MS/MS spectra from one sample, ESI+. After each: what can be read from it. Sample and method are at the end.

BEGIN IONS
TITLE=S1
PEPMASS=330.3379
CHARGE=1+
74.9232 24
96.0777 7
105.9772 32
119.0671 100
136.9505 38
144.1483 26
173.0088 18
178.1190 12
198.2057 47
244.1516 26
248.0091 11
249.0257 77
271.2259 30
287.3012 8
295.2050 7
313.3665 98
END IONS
Tentative composition C20H44NO2+. Much of the strong signal is not assigned to this ion. Retention 1433 s.

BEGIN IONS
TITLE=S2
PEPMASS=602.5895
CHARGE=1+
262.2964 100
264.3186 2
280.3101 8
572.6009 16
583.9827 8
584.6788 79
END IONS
The ion is C40H76NO2+. A better scan would help confirm this. Much of the strong signal is not assigned to this ion. Retention 1433 s.

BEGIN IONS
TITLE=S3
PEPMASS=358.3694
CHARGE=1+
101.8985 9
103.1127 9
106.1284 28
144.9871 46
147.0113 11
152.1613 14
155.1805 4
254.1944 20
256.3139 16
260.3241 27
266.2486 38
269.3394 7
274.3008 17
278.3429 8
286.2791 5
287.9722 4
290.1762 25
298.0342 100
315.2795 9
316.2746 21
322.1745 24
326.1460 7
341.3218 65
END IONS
Tentative composition C22H48NO2+. Much of the strong signal is not assigned to this ion. Retention 1438 s.

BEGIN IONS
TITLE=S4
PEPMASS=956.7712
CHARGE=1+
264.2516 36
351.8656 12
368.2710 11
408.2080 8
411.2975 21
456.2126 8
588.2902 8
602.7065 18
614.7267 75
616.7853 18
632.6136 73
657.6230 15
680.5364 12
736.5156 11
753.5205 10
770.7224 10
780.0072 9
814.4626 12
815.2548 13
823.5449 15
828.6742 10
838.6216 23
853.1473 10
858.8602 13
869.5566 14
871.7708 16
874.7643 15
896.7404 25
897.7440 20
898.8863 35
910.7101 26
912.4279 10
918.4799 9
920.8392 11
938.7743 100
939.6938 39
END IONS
Tentative composition C62H102NO6+. A better scan would help confirm this. Retention 1428 s.

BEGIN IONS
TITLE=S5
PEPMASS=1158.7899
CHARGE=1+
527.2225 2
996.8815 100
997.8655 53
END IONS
Tentative composition C60H113NNaO18+. Another ion of the same compound would help confirm this. Retention 1434 s.

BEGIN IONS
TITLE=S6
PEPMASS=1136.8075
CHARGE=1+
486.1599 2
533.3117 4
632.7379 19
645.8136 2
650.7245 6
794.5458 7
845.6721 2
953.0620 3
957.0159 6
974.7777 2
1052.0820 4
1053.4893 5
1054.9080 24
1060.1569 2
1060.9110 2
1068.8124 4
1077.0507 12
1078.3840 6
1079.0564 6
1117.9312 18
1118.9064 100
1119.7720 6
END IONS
Tentative composition C60H114NO18+. A better scan would help confirm this. Much of the strong signal is not assigned to this ion. Retention 1432 s.

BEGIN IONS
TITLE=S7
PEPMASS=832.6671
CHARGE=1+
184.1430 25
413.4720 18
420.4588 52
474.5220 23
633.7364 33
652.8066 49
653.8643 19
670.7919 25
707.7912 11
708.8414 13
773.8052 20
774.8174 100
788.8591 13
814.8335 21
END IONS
Tentative composition C48H91NNaO8+. Another ion of the same compound would help confirm this. Retention 1416 s.

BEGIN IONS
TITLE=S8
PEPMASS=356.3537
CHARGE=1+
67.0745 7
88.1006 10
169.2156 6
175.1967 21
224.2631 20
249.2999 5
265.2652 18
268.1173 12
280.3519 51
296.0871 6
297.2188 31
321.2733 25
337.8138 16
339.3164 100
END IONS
The ion is C22H46NO2+. Much of the strong signal is not assigned to this ion. Retention 1430 s.

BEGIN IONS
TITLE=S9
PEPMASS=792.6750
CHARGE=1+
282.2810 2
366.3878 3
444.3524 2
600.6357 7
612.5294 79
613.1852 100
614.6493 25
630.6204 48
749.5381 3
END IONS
The ion is C48H90NO7+. A better scan would help confirm this. Retention 1418 s.

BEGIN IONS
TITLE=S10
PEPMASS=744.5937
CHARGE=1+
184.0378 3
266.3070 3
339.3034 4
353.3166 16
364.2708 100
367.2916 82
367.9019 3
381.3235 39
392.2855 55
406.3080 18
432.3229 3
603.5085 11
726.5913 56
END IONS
Tentative composition C42H83NO7P+. A better scan would help confirm this. Retention 1416 s.

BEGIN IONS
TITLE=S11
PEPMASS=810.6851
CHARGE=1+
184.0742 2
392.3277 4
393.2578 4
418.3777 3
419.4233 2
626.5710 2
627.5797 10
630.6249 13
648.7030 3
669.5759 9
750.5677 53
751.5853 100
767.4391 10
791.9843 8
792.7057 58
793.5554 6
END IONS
The ion is C48H92NO8+. A better scan would help confirm this. Much of the strong signal is not assigned to this ion. Retention 1428 s.

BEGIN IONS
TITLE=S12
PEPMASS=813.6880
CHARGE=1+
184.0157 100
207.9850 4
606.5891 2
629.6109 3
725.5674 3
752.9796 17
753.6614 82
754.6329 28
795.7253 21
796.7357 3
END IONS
Tentative composition C47H94N2O6P+. A better scan would help confirm this. Retention 1431 s.

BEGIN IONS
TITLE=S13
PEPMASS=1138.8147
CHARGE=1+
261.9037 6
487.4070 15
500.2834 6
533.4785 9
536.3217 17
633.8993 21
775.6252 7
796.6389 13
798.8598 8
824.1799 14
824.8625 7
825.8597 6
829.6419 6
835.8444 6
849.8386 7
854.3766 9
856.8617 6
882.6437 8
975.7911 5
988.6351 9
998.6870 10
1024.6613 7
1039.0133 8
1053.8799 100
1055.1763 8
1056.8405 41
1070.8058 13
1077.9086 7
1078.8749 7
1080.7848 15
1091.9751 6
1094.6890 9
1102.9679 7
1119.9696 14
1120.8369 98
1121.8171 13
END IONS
Tentative composition C60H114NO18+. What was isolated is the M+2 isotope of that ion. Retention 1436 s.

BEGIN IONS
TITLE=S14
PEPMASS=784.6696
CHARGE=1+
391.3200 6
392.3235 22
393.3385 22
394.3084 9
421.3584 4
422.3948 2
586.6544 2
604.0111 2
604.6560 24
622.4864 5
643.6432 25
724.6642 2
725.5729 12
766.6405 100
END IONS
Tentative composition C46H90NO8+. A better scan would help confirm this. Much of the strong signal is not assigned to this ion. Retention 1420 s.

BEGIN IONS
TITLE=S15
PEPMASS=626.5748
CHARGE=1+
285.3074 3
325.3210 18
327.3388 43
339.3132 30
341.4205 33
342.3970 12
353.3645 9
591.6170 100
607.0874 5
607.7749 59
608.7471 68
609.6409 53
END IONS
Tentative composition C38H76NO5+. A better scan would help confirm this. Much of the strong signal is not assigned to this ion. Retention 1440 s.

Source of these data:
Organism or sample type: Homo sapiens
MS platform: LTQ Orbitrap Velos
Treatment: viral protein NSP7 plasmid
Strain: HEK293T
Time: 48 h
Material: cells
Data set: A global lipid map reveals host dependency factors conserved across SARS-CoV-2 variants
